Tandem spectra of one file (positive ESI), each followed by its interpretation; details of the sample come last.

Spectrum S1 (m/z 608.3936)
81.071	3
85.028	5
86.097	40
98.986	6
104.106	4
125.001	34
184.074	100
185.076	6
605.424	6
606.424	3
A weak lead: PC 22:1;O, C30H58NO9P, [M+H]+. (p = 0.64). Eluted at 203 s.
Annotated peaks: 86.097 = C5H12N+ | 85.028 = C4H5O2+

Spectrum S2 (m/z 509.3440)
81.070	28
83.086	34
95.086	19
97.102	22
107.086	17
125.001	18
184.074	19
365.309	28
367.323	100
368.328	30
Low-mass fragments fit 107.086 C8H11+, 97.102 C7H13+, 95.086 C7H11+, 83.086 C6H11+, 81.070 C6H9+. Eluted at 204 s.

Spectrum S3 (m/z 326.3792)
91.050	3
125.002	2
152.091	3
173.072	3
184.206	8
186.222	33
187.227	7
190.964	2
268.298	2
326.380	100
Tentatively Didecyl-dimethylammonium, CCCCCCCCCC[N+](C)(C)CCCCCCCCCC or a related isomer (C22H48N, [M]+). Class: Organonitrogen compounds. (p = 0.60). Eluted at 205 s.
Annotated peaks: 326.380 = precursor | 186.222 = C12H28N+ | 184.206 = C12H26N+
Candidates for C22H48N [M]+, with the chance of each: Didecyl-dimethylammonium, CCCCCCCCCC[N+](C)(C)CCCCCCCCCC (0.39) | none of these (0.61)

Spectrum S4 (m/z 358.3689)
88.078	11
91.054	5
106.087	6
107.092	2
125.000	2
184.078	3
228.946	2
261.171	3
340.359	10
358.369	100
Best ion formula, uncertain: C22H48NO2+. Eluted at 208 s.

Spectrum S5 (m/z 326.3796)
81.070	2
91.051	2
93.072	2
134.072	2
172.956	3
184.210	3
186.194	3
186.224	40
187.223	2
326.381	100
Best ion formula, uncertain: C22H48N+. Eluted at 209 s.

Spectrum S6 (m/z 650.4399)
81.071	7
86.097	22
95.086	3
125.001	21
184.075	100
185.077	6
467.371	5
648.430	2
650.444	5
A weak lead: PC 25:1;O, C33H65NO9P, [M]+. (p = 0.69). Eluted at 210 s.
Annotated peaks: 650.444 = precursor | 467.371 = C28H51O5+ | 86.097 = C5H12N+ | 81.071 = C6H9+

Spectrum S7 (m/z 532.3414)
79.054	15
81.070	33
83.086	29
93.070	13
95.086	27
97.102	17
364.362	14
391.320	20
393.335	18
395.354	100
Mass differences fit C2H8NO4P to 391.320. Candidate ion formulas, none certain: C27H51NO7P+ 0.59. Top candidate: [M+H]+ of C27H50NO7P. If C27H51NO7P+: peaks explained: 395.354 C25H47O3+, 393.335 C25H45O3+, 391.320 C25H43O3+, 364.362 C24H46NO+, 97.102 C7H13+, 95.086 C7H11+, 93.070 C7H9+, 83.086 C6H11+, 81.070 C6H9+, 79.054 C6H7+. Eluted at 211 s.

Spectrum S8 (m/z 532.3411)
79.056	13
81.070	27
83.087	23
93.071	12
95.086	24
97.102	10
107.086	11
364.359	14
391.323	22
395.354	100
Mass differences fit C2H8NO4P to 391.323. Low-mass fragments fit 107.086 C8H11+, 97.102 C7H13+, 95.086 C7H11+, 93.071 C7H9+, 83.087 C6H11+, 79.056 C6H7+. Candidate ion formulas, none certain: C27H51NO7P+ 0.48. Eluted at 217 s.

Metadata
Listed for the study as a whole: Mus musculus, Trypanosoma cruzi
MS platform: maXis
Preparation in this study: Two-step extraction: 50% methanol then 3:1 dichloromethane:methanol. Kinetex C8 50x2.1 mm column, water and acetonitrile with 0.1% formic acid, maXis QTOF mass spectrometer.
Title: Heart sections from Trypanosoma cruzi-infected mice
